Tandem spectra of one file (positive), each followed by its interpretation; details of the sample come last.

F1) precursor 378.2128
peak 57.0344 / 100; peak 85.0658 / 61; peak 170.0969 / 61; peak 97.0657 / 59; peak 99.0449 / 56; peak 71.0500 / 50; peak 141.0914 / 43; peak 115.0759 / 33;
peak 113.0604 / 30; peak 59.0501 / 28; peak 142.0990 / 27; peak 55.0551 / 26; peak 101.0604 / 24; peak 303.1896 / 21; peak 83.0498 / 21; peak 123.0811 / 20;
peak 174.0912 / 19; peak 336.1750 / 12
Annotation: Tentative composition C17H32NO8+. Retention time: 21.4 min.
Fragment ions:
- 55.0551 = C4H7+
- 57.0344 = C3H5O+
- 59.0501 = C3H7O+
- 71.0500 = C4H7O+
- 83.0498 = C5H7O+
- 85.0658 = C5H9O+
- 97.0657 = C6H9O+
- 99.0449 = C5H7O2+
- 101.0604 = C5H9O2+
- 113.0604 = C6H9O2+
- 115.0759 = C6H11O2+
- 123.0811 = C8H11O+
- 141.0914 = C8H13O2+
- 170.0969 = C12H12N+

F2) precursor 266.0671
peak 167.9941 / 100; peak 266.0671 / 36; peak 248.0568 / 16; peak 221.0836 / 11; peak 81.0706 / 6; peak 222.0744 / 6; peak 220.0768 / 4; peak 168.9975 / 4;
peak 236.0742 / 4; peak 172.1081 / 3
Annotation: Neutral losses: H2O to 248.0568. Tentative formulas, best first: C12H12NO6+ (44% of fragment height); C13H16NOS2+ (49% of fragment height). Top candidate: [M+H]+ of C12H11NO6. If C12H12NO6+: peaks explained: 248.0568 C12H10NO5+, 81.0706 C6H9+. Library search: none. Retention time: 21.4 min.

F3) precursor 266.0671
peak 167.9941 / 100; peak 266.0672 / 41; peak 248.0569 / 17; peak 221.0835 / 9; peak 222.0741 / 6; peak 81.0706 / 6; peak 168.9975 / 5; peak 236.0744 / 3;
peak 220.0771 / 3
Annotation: Neutral losses: H2O to 248.0569. Tentative formulas, best first: C12H12NO6+ (50% of fragment height); C13H16NOS2+ (46% of fragment height). Top candidate: [M+H]+ of C12H11NO6. If C12H12NO6+: peaks explained: 248.0569 C12H10NO5+, 81.0706 C6H9+. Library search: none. Retention time: 21.4 min.

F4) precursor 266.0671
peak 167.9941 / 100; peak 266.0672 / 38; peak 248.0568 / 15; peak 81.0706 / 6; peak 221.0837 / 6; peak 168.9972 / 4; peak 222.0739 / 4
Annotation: Tentatively 2-(1,3-benzothiazol-2-ylsulfanyl)cyclohexan-1-ol, OC1CCCCC1Sc1nc2ccccc2s1 or a related isomer (C13H15NOS2, [M+H]+). Likely class: Benzothiazoles. Retention time: 21.4 min.
Ranked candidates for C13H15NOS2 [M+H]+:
- 40% 2-(1,3-benzothiazol-2-ylsulfanyl)cyclohexan-1-ol, OC1CCCCC1Sc1nc2ccccc2s1
- 60% none of these
Fragment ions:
- 81.0706 = C6H9+
- 167.9941 = C7H6NS2+ (loss of C6H10O)
- 248.0568 = C13H14NS2+ (loss of H2O)
- 266.0672 = C13H16NOS2+ precursor

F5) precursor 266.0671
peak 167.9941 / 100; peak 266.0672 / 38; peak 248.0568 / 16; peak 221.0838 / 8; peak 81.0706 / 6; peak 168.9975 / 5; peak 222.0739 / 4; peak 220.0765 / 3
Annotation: Tentatively 2-(1,3-benzothiazol-2-ylsulfanyl)cyclohexan-1-ol, OC1CCCCC1Sc1nc2ccccc2s1 or a related isomer (C13H15NOS2, [M+H]+). Likely class: Benzothiazoles. Retention time: 21.4 min.
Ranked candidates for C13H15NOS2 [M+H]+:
- 39% 2-(1,3-benzothiazol-2-ylsulfanyl)cyclohexan-1-ol, OC1CCCCC1Sc1nc2ccccc2s1
- 61% none of these
Fragment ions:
- 81.0706 = C6H9+
- 167.9941 = C7H6NS2+ (loss of C6H10O)
- 248.0568 = C13H14NS2+ (loss of H2O)
- 266.0672 = C13H16NOS2+ precursor

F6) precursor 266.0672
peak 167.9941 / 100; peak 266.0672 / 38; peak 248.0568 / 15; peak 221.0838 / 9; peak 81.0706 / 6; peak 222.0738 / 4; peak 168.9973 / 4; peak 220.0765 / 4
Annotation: Tentatively 2-(1,3-benzothiazol-2-ylsulfanyl)cyclohexan-1-ol, OC1CCCCC1Sc1nc2ccccc2s1 or a related isomer (C13H15NOS2, [M+H]+). Likely class: Benzothiazoles. Retention time: 21.4 min.
Ranked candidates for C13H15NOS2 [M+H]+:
- 39% 2-(1,3-benzothiazol-2-ylsulfanyl)cyclohexan-1-ol, OC1CCCCC1Sc1nc2ccccc2s1
- 61% none of these
Fragment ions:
- 81.0706 = C6H9+
- 167.9941 = C7H6NS2+ (loss of C6H10O)
- 248.0568 = C13H14NS2+ (loss of H2O)
- 266.0672 = C13H16NOS2+ precursor

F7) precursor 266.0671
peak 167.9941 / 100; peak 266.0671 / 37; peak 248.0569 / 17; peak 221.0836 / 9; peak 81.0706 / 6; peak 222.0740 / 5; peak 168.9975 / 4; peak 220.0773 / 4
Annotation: Tentatively 2-(1,3-benzothiazol-2-ylsulfanyl)cyclohexan-1-ol, OC1CCCCC1Sc1nc2ccccc2s1 or a related isomer (C13H15NOS2, [M+H]+). Likely class: Benzothiazoles. Retention time: 21.4 min.
Ranked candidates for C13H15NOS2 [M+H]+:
- 39% 2-(1,3-benzothiazol-2-ylsulfanyl)cyclohexan-1-ol, OC1CCCCC1Sc1nc2ccccc2s1
- 61% none of these
Fragment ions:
- 81.0706 = C6H9+
- 167.9941 = C7H6NS2+ (loss of C6H10O)
- 248.0569 = C13H14NS2+ (loss of H2O)
- 266.0671 = C13H16NOS2+ precursor

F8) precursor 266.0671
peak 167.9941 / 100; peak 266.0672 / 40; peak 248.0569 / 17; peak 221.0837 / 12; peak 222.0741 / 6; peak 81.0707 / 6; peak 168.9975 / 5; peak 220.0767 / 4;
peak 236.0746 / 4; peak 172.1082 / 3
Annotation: Neutral losses: H2O to 248.0569. Tentative formulas, best first: C12H12NO6+ (42% of fragment height); C13H16NOS2+ (47% of fragment height). Top candidate: [M+H]+ of C12H11NO6. If C12H12NO6+: assigned ions: 248.0569 C12H10NO5+, 81.0707 C6H9+. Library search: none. Retention time: 21.4 min.

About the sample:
Method: hydroxyl derivatization
Run type: blank
Title: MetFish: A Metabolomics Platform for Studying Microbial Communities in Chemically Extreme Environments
